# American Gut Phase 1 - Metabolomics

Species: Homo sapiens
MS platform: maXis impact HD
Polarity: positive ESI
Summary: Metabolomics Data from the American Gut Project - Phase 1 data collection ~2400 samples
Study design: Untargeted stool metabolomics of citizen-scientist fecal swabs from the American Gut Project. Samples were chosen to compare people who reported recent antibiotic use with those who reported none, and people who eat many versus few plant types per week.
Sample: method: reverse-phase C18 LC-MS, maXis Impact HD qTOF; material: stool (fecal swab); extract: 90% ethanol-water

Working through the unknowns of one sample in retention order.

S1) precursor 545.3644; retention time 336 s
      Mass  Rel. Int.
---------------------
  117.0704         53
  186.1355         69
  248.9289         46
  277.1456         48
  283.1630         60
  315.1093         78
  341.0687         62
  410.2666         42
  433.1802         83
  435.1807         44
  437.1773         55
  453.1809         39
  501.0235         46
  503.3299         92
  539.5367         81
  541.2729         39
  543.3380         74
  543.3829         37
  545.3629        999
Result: Ion formula probably C27H54NaO9+. Another ion of the same compound would help confirm this.

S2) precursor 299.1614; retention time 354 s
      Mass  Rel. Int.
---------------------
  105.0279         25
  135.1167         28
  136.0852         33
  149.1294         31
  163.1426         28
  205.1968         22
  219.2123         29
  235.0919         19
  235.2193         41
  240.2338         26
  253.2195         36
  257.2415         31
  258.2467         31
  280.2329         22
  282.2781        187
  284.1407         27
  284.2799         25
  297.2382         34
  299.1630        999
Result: Composition C17H24NaO3+; not identified further. Another ion of the same compound would help confirm this.

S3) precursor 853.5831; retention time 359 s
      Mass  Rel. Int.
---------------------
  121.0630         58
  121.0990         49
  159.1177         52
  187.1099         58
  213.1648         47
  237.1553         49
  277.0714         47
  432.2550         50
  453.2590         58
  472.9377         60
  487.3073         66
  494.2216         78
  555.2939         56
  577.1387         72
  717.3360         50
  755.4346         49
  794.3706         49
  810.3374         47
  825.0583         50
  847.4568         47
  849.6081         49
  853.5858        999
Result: Ion formula probably C42H86NaO15+. Another ion of the same compound would help confirm this.

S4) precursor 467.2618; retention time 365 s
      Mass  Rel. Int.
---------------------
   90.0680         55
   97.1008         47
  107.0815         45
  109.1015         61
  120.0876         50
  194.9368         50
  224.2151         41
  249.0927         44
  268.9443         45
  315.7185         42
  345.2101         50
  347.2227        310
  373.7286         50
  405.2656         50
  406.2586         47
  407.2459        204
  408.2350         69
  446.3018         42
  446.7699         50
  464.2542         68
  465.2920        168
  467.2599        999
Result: Ion formula probably C23H40NaO8+. A better scan would help confirm this.

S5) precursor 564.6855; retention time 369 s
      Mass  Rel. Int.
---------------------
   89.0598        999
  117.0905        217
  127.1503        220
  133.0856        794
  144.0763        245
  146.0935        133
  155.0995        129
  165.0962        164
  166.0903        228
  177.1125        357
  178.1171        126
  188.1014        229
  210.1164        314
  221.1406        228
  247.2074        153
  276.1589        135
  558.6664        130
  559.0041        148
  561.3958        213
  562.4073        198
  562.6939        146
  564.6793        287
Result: Fragments with one fitting formula: 144.0763 C5H10N3O2+, 89.0598 C4H9O2+.

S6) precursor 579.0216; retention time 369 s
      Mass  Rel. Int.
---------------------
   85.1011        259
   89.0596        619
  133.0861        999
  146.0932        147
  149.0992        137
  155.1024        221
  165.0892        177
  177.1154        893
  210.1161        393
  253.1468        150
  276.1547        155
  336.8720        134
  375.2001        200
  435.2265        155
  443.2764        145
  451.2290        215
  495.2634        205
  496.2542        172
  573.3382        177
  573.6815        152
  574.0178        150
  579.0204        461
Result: Fragments with one fitting formula: 133.0861 C6H13O3+, 89.0596 C4H9O2+, 85.1011 C6H13+.

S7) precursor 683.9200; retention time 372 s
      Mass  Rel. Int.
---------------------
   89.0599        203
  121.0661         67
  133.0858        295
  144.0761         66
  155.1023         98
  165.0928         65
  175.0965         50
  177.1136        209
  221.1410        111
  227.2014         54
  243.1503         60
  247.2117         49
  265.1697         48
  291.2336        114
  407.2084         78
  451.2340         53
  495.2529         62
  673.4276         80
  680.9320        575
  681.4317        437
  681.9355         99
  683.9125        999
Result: Fragments with one fitting formula: 144.0761 C5H10N3O2+, 89.0599 C4H9O2+.

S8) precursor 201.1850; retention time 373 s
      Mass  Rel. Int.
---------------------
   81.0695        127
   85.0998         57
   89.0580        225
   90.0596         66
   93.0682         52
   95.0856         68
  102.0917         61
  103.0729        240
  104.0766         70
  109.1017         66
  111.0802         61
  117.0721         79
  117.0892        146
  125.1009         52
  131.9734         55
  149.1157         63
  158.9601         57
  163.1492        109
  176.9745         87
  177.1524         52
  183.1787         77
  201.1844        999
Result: Composition C12H25O2+; not identified further.

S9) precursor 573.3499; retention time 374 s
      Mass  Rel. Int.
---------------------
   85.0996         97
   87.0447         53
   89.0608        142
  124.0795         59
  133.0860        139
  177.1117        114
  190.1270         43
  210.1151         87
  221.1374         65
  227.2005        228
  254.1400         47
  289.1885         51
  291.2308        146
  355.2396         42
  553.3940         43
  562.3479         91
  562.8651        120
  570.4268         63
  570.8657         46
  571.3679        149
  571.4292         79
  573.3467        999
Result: Fragments with one fitting formula: 133.0860 C6H13O3+, 87.0447 C4H7O2+.

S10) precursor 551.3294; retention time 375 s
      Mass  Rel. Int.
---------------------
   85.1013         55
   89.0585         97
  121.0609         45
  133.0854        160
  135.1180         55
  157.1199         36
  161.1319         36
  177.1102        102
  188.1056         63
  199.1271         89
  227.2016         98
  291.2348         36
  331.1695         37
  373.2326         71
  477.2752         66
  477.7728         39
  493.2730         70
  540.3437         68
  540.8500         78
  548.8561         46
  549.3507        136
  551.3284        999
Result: Fragments with one fitting formula: 161.1319 C12H17+, 89.0585 C4H9O2+, 85.1013 C6H13+.

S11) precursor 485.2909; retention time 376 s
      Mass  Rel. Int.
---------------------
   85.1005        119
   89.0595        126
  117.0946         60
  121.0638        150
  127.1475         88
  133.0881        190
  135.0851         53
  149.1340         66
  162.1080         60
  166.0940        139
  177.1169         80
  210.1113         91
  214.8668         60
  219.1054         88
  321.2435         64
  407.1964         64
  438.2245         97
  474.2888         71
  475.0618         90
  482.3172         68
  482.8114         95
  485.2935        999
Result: Fragments with one fitting formula: 127.1475 C9H19+, 89.0595 C4H9O2+, 85.1005 C6H13+.

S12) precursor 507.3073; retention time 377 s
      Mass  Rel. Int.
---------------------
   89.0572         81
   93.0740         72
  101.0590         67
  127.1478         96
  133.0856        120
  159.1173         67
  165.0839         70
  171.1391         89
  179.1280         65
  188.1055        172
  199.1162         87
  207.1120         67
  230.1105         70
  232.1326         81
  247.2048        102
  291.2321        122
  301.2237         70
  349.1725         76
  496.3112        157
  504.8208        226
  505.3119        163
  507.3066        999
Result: Fragments with one fitting formula: 159.1173 C12H15+, 127.1478 C9H19+.

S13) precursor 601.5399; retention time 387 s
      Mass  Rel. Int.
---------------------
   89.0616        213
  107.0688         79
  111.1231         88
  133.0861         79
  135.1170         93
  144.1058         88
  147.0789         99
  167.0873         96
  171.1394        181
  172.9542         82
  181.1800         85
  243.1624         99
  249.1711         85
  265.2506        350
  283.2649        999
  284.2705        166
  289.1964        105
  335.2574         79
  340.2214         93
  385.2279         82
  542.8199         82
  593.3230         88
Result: Ion formula probably C36H73O6+.

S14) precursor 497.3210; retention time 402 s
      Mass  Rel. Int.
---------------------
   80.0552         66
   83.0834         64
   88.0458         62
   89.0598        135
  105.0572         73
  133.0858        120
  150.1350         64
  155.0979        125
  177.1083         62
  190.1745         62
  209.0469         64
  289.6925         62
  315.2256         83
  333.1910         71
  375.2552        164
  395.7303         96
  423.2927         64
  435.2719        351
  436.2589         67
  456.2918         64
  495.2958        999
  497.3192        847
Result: Fragments with one fitting formula: 89.0598 C4H9O2+.

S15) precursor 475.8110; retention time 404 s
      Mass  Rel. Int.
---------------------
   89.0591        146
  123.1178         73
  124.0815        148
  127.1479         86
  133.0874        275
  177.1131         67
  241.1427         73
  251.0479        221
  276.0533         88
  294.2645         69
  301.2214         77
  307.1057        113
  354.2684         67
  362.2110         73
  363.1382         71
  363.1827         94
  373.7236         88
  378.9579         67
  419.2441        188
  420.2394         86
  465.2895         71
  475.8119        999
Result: Fragments with one fitting formula: 127.1479 C9H19+, 89.0591 C4H9O2+.

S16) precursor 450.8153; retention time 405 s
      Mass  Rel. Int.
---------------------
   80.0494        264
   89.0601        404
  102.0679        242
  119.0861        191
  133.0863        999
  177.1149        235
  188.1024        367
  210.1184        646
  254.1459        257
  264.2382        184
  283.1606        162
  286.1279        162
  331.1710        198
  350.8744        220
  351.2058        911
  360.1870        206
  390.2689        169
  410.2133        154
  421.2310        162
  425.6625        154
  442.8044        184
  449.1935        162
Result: Fragments with one fitting formula: 133.0863 C6H13O3+, 119.0861 C9H11+, 89.0601 C4H9O2+, 80.0494 C5H6N+.

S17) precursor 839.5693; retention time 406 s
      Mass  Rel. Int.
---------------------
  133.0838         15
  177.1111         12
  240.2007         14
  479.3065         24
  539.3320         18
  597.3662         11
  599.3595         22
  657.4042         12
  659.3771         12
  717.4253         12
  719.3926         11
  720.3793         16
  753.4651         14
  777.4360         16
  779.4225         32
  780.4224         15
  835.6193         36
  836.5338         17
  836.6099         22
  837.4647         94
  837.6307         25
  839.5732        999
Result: Ion formula probably C41H84NaO15+. Another ion of the same compound would help confirm this.

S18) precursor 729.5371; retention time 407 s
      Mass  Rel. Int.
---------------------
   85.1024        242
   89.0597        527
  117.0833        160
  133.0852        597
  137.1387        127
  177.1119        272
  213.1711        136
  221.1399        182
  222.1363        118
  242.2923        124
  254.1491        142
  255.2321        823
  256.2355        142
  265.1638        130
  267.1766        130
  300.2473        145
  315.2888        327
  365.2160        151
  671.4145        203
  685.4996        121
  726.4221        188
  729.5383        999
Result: Ion formula probably C37H77O13+.

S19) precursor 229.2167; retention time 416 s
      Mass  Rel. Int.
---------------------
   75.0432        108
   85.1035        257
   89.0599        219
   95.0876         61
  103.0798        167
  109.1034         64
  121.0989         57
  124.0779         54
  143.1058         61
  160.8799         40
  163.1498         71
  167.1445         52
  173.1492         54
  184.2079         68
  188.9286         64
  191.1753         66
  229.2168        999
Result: Ion C14H29O2+, likely [M+H]+ of C14H28O2; structure open.

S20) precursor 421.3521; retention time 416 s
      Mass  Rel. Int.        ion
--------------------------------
   85.1014         94   C6H13+
   89.0596        999
   99.1194        229
  113.1292        135
  133.0863        987
  134.0847         70
  141.1609         70
  178.1141         82
  197.1241         79
  221.1406        170
  227.2492         70
  239.1473        510 C10H23O6+ loss of C13H26
  240.1520        135
  255.2270        378
  256.2361        138
  271.2598        202
  305.1407         73
  315.2925         97
  322.8039         73
  334.2986         88
  362.8796         73
  421.3516        679 C23H49O6+ (precursor)
Result: Ion C23H49O6+, likely [M+H]+ of C23H48O6; structure open. Class: Organooxygen compounds. A better scan would help confirm this. Confidence 0.91.
Chance of each structure for C23H48O6 [M+H]+: 2-[2-[2-[2-(2-tridecoxyethoxy)ethoxy]ethoxy]ethoxy]ethanol, CCCCCCCCCCCCCOCCOCCOCCOCCOCCO: 0.44 | other: 0.56

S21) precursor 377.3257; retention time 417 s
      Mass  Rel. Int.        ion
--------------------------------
   81.0688         74    C6H9+
   89.0599        612
   90.0633         74
   99.1156         89
  107.0704        145 C4H11O3+
  113.1361         55
  133.0867        218
  151.0965        129 C6H15O4+
  166.0573         80
  177.1099        209
  183.2118        105
  189.0097         61
  189.0943         80
  195.1219        999 C8H19O5+ loss of C13H26
  196.1301         92
  227.1959         89
  255.2271        105
  256.2379        126
  289.2672         55
  297.2232         98
  375.2548         61
  377.3253        403 C21H45O5+ (precursor)
Result: Tentatively 2-[2-[2-(2-tridecoxyethoxy)ethoxy]ethoxy]ethanol, CCCCCCCCCCCCCOCCOCCOCCOCCO or a related isomer (C21H44O5, [M+H]+). Class: Organooxygen compounds. A better scan would help confirm this. Confidence 0.56.
Chance of each structure for C21H44O5 [M+H]+: 2-[2-[2-(2-tridecoxyethoxy)ethoxy]ethoxy]ethanol, CCCCCCCCCCCCCOCCOCCOCCOCCO: 0.56 | other: 0.44

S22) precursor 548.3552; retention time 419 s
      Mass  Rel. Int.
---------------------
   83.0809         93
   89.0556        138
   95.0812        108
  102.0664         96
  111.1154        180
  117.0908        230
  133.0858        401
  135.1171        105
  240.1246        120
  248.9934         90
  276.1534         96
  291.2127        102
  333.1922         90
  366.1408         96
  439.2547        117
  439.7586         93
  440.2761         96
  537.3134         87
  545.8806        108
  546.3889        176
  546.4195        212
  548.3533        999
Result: Ion formula probably C26H55KNO8+. Another ion of the same compound would help confirm this.
